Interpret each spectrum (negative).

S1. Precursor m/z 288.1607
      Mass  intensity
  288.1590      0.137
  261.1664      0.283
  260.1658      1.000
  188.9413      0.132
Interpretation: Ion C17H22NO3-, likely [M-H]- of C17H23NO3; structure open. Confidence 0.73. Observed at 6.9 min.

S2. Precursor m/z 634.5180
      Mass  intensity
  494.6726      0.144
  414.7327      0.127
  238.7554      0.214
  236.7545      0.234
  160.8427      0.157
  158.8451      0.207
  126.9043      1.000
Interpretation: Reads as inorganic or metal-containing ion. Confidence 0.80. Observed at 8.0 min.

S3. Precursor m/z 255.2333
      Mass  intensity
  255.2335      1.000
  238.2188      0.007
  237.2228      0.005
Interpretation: The ion is C16H31O2-. This scan alone may not settle the call. Observed at 8.9 min.

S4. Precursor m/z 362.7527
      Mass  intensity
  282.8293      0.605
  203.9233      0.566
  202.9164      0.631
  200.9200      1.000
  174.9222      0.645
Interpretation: Reads as inorganic or metal-containing ion. This scan alone may not settle the call. Confidence 0.78. Observed at 6.0 min.

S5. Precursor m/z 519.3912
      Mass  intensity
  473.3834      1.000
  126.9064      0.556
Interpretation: Tentative composition C28H55O8-. Confidence 0.60. Observed at 8.7 min.

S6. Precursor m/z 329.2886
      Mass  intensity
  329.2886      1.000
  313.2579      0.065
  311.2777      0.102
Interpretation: Tentative composition C20H41OS-. This scan alone may not settle the call. Confidence 0.79. Observed at 8.9 min.

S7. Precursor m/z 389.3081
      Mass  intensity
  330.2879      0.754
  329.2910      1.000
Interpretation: The ion is C25H41O3-. This scan alone may not settle the call. Much of the strong signal is not assigned to this ion. Observed at 8.9 min.

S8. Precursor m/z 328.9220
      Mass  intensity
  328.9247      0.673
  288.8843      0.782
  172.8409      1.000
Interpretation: Reads as inorganic or metal-containing ion. This scan alone may not settle the call. Confidence 0.78. Observed at 6.5 min.

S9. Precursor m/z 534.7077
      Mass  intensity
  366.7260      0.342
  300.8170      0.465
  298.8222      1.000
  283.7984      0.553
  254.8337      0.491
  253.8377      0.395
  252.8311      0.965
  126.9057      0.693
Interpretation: Reads as inorganic or metal-containing ion. Confidence 0.80. Observed at 6.2 min.

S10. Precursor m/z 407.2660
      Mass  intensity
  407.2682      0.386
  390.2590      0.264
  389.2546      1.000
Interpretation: Tentative composition C20H39O8-. This scan alone may not settle the call. Confidence 0.79. Observed at 8.6 min.

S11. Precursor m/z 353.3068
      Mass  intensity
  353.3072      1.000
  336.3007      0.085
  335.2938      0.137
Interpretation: The ion is C22H41O3-. This scan alone may not settle the call. Observed at 8.5 min.

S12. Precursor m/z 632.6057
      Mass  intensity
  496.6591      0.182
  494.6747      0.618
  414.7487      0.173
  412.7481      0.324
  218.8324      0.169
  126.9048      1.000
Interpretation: Reads as inorganic or metal-containing ion. Confidence 0.80. Observed at 7.5 min.

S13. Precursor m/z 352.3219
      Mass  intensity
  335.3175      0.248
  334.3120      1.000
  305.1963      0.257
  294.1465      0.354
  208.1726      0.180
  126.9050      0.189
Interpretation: The ion is C22H42NO2-. This scan alone may not settle the call. Observed at 8.7 min.

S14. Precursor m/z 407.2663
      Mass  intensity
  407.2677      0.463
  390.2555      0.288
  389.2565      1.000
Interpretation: The ion is C20H39O8-. This scan alone may not settle the call. Observed at 9.0 min.

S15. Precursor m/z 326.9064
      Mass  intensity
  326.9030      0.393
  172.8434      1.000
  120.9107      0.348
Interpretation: Reads as inorganic or metal-containing ion. This scan alone may not settle the call. Confidence 0.78. Observed at 6.2 min.

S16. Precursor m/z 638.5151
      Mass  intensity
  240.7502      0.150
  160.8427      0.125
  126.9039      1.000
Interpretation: Reads as inorganic or metal-containing ion. Confidence 0.80. Observed at 8.0 min.

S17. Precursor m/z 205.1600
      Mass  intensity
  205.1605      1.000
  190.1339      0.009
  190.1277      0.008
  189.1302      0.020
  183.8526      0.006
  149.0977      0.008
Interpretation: The ion is C14H21O-. This scan alone may not settle the call. Observed at 8.3 min.

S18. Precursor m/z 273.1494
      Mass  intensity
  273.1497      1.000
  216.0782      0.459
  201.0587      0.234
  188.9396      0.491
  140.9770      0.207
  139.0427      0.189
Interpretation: Tentative composition C17H21O3-. Observed at 7.9 min.

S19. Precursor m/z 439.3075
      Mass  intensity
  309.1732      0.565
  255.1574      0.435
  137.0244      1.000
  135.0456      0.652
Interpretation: Tentative composition C25H43O6-. Confidence 0.90. Observed at 8.5 min.
Candidates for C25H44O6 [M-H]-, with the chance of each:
- CC(C)CCCCCOC(=O)C1CCC(C(=O)O)CC1C(=O)OCCCCCC(C)C 0.10
- 3,4-bis(octoxycarbonyl)cyclohexane-1-carboxylic acid, CCCCCCCCOC(=O)C1CCC(C(=O)O)CC1C(=O)OCCCCCCCC 0.04
- C=C(CC(CCC(=O)OCC(CC)CCCC)C(=O)OCC(CC)CCCC)C(=O)O 0.03
- not listed 0.83

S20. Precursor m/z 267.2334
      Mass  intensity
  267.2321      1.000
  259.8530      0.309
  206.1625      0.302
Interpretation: The ion is C17H31O2-. This scan alone may not settle the call. Observed at 8.7 min.

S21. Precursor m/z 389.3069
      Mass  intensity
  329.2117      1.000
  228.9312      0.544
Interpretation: Tentative composition C25H41O3-. This scan alone may not settle the call. Much of the strong signal is not assigned to this ion. Observed at 8.6 min.

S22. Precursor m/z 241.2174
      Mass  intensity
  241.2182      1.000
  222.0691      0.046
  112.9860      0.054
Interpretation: Tentative composition C15H29O2-. Observed at 8.5 min.

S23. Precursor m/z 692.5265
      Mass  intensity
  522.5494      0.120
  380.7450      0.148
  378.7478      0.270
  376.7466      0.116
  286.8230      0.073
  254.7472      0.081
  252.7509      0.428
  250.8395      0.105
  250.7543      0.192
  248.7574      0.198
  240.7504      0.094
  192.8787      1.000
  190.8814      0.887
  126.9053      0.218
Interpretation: Reads as inorganic or metal-containing ion. Confidence 0.80. Observed at 7.2 min.

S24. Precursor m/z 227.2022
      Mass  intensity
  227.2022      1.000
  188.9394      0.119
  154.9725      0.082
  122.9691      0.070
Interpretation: Tentative composition C14H27O2-. Observed at 7.9 min.

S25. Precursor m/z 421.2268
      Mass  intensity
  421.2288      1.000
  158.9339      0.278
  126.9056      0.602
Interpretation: Tentative composition C20H37O7S-. This scan alone may not settle the call. Observed at 7.2 min.

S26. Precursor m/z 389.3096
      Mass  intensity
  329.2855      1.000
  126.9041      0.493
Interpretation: Tentative composition C22H45O3S-. This ion alone may not settle the call. Observed at 9.0 min.

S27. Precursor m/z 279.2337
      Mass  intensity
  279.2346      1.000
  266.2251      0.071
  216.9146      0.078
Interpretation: The ion is C18H31O2-. This scan alone may not settle the call. Observed at 8.5 min.

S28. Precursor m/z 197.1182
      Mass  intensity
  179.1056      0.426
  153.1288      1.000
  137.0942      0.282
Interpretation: The ion is C11H17O3-. Confidence 0.99. Observed at 6.3 min.

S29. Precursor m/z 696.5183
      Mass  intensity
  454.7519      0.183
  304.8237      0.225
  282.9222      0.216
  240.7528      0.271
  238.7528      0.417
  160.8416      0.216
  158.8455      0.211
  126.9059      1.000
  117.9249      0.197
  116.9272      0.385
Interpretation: Reads as inorganic or metal-containing ion. This scan alone may not settle the call. Confidence 0.78. Observed at 7.5 min.

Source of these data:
Species: Asparagopsis taxiformis
MS platform: Bruker timsTOF
Study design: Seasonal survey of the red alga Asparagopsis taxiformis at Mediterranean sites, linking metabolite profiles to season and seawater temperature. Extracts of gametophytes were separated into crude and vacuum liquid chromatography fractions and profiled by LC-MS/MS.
Sampling year: 2022
Material: gametophyte thalli
Time: Winter
This injection: temp: 21
Dataset: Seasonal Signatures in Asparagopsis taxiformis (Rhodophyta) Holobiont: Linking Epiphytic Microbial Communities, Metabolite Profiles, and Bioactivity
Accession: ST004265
